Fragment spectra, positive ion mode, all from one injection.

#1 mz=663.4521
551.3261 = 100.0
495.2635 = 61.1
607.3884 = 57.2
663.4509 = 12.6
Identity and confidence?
Losses from the precursor: C4H8 to 607.3884. Likely Tris(2,4-di-tert-butylphenyl)phosphate, CC(C)(C)c1ccc(OP(=O)(Oc2ccc(C(C)(C)C)cc2C(C)(C)C)Oc2ccc(C(C)(C)C)cc2C(C)(C)C)c(C(C)(C)C)c1 or a close isomer (C42H63O4P, [M+H]+). (p = 0.75). tR 79.6 min.
Ranked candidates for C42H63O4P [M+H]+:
- Tris(2,4-di-tert-butylphenyl)phosphate, CC(C)(C)c1ccc(OP(=O)(Oc2ccc(C(C)(C)C)cc2C(C)(C)C)Oc2ccc(C(C)(C)C)cc2C(C)(C)C)c(C(C)(C)C)c1, p=49%
- tris(3,5-ditert-butylphenyl) phosphate, CC(C)(C)c1cc(OP(=O)(Oc2cc(C(C)(C)C)cc(C(C)(C)C)c2)Oc2cc(C(C)(C)C)cc(C(C)(C)C)c2)cc(C(C)(C)C)c1, p=4%
- not listed, p=47%

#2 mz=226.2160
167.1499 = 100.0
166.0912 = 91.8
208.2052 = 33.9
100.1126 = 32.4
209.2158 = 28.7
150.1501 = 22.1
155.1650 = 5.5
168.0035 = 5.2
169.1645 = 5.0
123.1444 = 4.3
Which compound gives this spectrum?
Losses from the precursor: H2O to 208.2052. Ion formula probably C14H28NO+. Much of the strong signal is not assigned to this ion. tR 80.2 min.

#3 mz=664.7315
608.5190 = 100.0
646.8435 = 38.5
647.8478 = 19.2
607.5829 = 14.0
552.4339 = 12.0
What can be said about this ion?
Reads as inorganic or metal-containing ion. This scan alone may not settle the call. (p = 0.78). tR 79.6 min.

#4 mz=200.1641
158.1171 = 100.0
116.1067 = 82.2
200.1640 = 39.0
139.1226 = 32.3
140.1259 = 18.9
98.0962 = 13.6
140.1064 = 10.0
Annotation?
Losses from the precursor: C3H6 to 158.1171. C11H22NO2+; most likely C11H21NO2 as [M+H]+. No structure assigned. (p = 0.74). tR 79.7 min.

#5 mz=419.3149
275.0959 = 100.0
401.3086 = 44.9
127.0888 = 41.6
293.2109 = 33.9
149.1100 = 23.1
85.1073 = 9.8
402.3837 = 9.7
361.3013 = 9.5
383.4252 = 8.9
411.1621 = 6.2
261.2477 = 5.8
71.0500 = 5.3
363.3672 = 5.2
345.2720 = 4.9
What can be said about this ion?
Ion formula probably C26H43O4+. Much of the strong signal is not assigned to this ion. tR 79.3 min.

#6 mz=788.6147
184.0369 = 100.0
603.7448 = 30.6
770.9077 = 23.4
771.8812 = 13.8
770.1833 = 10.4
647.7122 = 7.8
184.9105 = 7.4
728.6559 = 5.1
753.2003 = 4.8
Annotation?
A weak lead: PC 36:1, C44H86NO8P, [M+H]+. (p = 0.65). tR 79.4 min.

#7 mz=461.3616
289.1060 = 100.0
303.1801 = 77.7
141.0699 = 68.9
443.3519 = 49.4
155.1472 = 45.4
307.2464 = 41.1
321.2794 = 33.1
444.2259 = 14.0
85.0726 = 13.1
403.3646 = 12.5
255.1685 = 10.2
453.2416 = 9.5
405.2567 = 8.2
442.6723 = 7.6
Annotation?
Losses from the precursor: H2O to 443.3519. Ion formula probably C29H49O4+. Much of the strong signal is not assigned to this ion. tR 80.0 min.

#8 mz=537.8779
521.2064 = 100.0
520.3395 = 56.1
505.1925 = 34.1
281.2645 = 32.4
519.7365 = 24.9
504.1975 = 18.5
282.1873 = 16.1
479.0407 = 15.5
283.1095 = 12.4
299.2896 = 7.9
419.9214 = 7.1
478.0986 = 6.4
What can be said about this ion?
Reads as inorganic or metal-containing ion. This scan alone may not settle the call. (p = 0.78). tR 79.4 min.

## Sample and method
Species: Homo sapiens
MS platform: LTQ Orbitrap Velos
Sample metadata: material: primary lung fibroblasts; treatment: mock infection (control); time: 0 h; method: lipidomics LC-MS/MS, HSST3 column, positive mode
Data set: Primary human fibroblasts Lipidome response to an icMERS coronavirus (GNPS)
Repository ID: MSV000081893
